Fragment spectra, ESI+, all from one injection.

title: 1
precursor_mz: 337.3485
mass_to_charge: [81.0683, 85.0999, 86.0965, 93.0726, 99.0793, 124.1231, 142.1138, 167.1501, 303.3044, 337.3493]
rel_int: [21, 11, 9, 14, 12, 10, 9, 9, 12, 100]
Fragments with one fitting formula: 86.0965 C5H12N+. Commonly read as 86.0965 (leucine or isoleucine immonium), though other structures fit. No formula scored well. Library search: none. tR 518 s.

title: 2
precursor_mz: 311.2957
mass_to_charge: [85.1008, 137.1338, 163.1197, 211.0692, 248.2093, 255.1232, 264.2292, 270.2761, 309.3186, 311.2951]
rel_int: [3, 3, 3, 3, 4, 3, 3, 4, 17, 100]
Tentative composition C20H39O2+. A better scan would help confirm this. tR 485 s.

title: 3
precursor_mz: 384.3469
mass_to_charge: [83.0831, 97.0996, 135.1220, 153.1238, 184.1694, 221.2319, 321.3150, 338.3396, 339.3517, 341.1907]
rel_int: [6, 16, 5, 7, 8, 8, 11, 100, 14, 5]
Likely formula C23H45NO3 ([M+H]+, ion C23H46NO3+). Estimated probability 0.77. tR 463 s.
Possible structures for C23H45NO3 [M+H]+ (probability): 10% Serinolamide A, CCCCCCCCCCCCCC=CCCC(=O)N(C)C(CO)COC | 3% 5-(octadecylamino)-5-oxopentanoic acid, CCCCCCCCCCCCCCCCCCNC(=O)CCCC(=O)O | 3% 2-amino-2-pentanoyloctadecanoic acid, CCCCCCCCCCCCCCCCC(N)(C(=O)O)C(=O)CCCC | 84% not listed
Peaks: 184.1694: C11H22NO+ | 321.3150: C22H41O+ (loss of CH5NO2) | 338.3396: C22H44NO+ (loss of CH2O2)

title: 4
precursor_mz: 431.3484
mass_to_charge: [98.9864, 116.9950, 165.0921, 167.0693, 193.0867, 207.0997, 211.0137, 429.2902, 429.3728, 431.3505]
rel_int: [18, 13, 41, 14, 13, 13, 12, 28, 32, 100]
Tentative composition C26H48NaO3+. This ion alone may not settle the call. tR 524 s.

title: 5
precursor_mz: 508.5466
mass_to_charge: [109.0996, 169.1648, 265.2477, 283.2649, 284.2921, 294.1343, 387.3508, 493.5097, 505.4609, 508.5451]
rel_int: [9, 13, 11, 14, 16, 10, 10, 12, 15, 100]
Tentative composition C34H70NO+. A better scan would help confirm this. tR 526 s.

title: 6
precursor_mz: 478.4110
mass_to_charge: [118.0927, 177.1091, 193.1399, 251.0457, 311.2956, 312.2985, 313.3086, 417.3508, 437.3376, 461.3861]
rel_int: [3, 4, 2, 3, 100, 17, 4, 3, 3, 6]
The ion is C26H56NO6+. Much of the strong signal is not assigned to this ion. tR 491 s.

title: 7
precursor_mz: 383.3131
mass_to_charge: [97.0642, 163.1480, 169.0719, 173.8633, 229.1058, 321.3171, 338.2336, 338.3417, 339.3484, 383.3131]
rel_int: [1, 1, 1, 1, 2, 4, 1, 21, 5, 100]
Tentative composition C21H44NaO4+. This ion alone may not settle the call. tR 460 s.

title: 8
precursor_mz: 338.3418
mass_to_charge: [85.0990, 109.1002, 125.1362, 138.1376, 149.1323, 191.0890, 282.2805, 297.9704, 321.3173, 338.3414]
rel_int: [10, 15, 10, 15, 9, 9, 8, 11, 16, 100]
Tentative composition C22H44NO+. tR 500 s.

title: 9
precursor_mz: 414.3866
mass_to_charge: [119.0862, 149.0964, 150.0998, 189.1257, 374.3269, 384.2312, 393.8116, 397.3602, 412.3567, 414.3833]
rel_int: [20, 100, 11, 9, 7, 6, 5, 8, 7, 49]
Fragments with one fitting formula: 149.0964 C10H13O+, 119.0862 C9H11+. No formula scored well. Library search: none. tR 486 s.

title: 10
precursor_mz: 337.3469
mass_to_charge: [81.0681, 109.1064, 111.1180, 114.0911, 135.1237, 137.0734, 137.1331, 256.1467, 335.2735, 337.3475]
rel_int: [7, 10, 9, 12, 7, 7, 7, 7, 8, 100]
Tentative composition C23H45O+. A better scan would help confirm this. tR 519 s.

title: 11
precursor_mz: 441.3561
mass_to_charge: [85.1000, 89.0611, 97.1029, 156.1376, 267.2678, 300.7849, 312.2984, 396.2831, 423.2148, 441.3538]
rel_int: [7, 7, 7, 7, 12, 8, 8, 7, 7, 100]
Tentative composition C26H49O5+. A better scan would help confirm this. tR 476 s.

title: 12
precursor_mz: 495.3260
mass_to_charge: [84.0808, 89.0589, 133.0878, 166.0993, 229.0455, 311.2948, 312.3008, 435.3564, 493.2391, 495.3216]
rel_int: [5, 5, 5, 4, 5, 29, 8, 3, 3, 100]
Fragments with one fitting formula: 89.0589 C4H9O2+, 84.0808 C5H10N+. Commonly read as 89.0589 (polyethylene glycol unit), 84.0808 (lysine or pipecolate immonium), though other structures fit. No formula scored well. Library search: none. tR 475 s.

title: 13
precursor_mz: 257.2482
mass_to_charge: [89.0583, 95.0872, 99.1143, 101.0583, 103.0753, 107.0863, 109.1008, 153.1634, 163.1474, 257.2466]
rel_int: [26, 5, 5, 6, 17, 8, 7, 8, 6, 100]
Likely formula C16H32O2 ([M+H]+, ion C16H33O2+). tR 456 s.

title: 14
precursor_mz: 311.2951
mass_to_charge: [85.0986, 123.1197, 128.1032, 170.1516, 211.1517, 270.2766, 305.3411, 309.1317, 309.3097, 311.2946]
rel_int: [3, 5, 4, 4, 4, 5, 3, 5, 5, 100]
The ion is C20H39O2+. A better scan would help confirm this. tR 487 s.

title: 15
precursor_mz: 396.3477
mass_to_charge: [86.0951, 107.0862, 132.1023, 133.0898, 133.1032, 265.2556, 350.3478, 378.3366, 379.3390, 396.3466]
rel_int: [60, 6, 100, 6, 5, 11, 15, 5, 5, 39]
A weak lead: FA 18:1 amide of leucine, C24H45NO3, [M+H]+. A better scan would help confirm this. Estimated probability 0.54. tR 462 s.
Peaks: 107.0862: C8H11+ | 132.1023: C6H14NO2+ | 378.3366: C24H44NO2+ (loss of H2O) | 396.3466: precursor

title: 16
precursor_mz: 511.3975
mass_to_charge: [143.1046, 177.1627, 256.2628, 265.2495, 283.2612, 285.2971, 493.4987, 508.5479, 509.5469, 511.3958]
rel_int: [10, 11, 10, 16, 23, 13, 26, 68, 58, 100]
Tentative composition C28H56NaO6+. A better scan would help confirm this. tR 522 s.

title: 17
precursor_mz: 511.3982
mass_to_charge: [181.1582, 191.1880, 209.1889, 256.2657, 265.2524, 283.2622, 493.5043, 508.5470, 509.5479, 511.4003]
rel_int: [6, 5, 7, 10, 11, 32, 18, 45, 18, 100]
No formula scored well. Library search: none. tR 520 s.

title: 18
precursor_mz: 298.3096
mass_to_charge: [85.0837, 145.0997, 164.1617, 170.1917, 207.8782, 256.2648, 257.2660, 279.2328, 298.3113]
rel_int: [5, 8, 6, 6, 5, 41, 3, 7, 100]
Tentative composition C19H40NO+. tR 475 s.

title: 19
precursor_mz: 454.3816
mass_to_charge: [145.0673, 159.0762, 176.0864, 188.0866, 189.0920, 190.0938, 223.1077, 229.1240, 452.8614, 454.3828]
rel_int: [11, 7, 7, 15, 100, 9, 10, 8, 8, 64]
Fragments with one fitting formula: 159.0762 C6H11N2O3+. No formula scored well. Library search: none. tR 526 s.

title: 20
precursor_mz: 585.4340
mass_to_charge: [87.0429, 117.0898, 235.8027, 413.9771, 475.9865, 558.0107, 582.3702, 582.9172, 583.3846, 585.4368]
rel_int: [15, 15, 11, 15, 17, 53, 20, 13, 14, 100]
Tentative composition C31H62NaO8+. A better scan would help confirm this. Much of the strong signal is not assigned to this ion. tR 512 s.

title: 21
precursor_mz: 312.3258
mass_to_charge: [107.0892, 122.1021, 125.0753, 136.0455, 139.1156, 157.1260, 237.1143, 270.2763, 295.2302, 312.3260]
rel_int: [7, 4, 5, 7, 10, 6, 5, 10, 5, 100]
Tentative composition C20H42NO+. A better scan would help confirm this. tR 483 s.

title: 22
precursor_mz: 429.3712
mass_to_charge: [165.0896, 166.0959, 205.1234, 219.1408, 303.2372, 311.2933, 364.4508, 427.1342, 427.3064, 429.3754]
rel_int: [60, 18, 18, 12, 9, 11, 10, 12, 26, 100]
No formula scored well. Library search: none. tR 492 s.

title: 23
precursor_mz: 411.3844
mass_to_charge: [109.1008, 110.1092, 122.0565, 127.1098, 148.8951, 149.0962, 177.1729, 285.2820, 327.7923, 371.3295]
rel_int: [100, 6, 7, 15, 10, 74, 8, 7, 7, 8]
Tentative composition C26H51O3+. Estimated probability 0.85. tR 502 s.
Possible structures for C26H50O3 [M+H]+ (probability): 11% 4-(oxolan-2-yl)butan-2-yl octadecanoate, CCCCCCCCCCCCCCCCCC(=O)OC(C)CCC1CCCO1 | 5% 6-(oxiran-2-yl)hexyl octadecanoate, CCCCCCCCCCCCCCCCCC(=O)OCCCCCCC1CO1 | 84% not listed
Peaks: 109.1008: C8H13+ | 149.0962: C10H13O+

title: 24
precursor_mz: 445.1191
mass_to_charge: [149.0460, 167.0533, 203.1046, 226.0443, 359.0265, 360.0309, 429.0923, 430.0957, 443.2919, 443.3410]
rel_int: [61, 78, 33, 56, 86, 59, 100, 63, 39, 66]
Tentative composition C20H26KN2O5S+. A better scan would help confirm this. tR 517 s.

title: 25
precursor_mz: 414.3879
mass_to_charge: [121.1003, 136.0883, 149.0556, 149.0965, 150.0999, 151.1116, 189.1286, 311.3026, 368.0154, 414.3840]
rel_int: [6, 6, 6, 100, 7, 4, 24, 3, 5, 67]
Fragments with one fitting formula: 149.0965 C10H13O+, 121.1003 C9H13+. No formula scored well. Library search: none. tR 493 s.

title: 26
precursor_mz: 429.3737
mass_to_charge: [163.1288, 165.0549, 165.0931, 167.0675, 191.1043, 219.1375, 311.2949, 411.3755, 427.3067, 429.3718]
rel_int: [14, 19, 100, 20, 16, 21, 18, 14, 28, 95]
The ion is C29H49O2+. A better scan would help confirm this. Much of the strong signal is not assigned to this ion. tR 495 s.

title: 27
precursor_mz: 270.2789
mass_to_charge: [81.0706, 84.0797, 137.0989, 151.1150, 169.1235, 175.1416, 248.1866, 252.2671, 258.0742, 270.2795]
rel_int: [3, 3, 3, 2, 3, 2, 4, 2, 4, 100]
Tentative composition C17H36NO+. tR 486 s.

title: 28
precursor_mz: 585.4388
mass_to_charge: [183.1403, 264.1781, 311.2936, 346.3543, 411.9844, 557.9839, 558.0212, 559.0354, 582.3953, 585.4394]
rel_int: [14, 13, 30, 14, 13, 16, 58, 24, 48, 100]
No formula scored well. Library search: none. tR 512 s.

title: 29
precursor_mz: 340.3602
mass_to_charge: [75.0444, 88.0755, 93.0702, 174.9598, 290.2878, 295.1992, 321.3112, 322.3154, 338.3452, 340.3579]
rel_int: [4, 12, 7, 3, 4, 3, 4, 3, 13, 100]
Fragments with one fitting formula: 93.0702 C7H9+, 88.0755 C4H10NO+, 75.0444 C3H7O2+. No formula scored well. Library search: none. tR 517 s.

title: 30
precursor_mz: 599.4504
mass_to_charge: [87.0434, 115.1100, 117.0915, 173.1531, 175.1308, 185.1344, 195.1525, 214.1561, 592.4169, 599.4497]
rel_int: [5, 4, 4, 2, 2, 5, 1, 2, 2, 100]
Tentative composition C32H64NaO8+. This ion alone may not settle the call. tR 519 s.

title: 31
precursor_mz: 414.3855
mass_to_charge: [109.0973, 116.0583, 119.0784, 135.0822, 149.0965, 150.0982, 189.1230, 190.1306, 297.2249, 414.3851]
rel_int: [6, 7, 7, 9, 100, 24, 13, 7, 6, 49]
Fragments with one fitting formula: 149.0965 C10H13O+. No formula scored well. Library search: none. tR 486 s.

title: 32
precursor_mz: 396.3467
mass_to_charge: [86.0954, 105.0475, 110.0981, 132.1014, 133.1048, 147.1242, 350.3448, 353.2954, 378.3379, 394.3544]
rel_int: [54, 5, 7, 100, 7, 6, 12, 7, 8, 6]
A weak lead: FA 18:1 amide of leucine, C24H45NO3, [M+H]+. A better scan would help confirm this. Estimated probability 0.54. tR 458 s.
Peaks: 86.0954: C5H12N+ | 132.1014: C6H14NO2+ | 378.3379: C24H44NO2+ (loss of H2O)

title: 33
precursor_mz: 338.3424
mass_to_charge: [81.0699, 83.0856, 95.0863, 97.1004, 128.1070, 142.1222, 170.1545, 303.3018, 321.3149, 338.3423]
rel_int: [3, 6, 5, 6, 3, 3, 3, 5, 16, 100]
Likely formula C22H43NO ([M+H]+, ion C22H44NO+). Likely class: Fatty Acyls. Estimated probability 0.94. tR 502 s.
Peaks: 81.0699: C6H9+ | 83.0856: C6H11+ | 95.0863: C7H11+ | 97.1004: C7H13+ | 128.1070: C7H14NO+ | 142.1222: C8H16NO+ | 170.1545: C10H20NO+ | 321.3149: C22H41O+ (loss of NH3) | 338.3423: precursor

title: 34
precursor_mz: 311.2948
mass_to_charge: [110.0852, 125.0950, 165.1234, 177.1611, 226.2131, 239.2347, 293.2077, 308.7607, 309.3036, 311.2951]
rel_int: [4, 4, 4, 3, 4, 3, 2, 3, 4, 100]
Tentative composition C20H39O2+. tR 488 s.

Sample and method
Organism or sample type: Homo sapiens
MS platform: maXis impact HD
Sample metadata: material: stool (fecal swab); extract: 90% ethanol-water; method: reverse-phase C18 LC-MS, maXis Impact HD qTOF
Project: American Gut Phase 1 - Metabolomics
Tags: human, stool, fecal, metabolome
Accession: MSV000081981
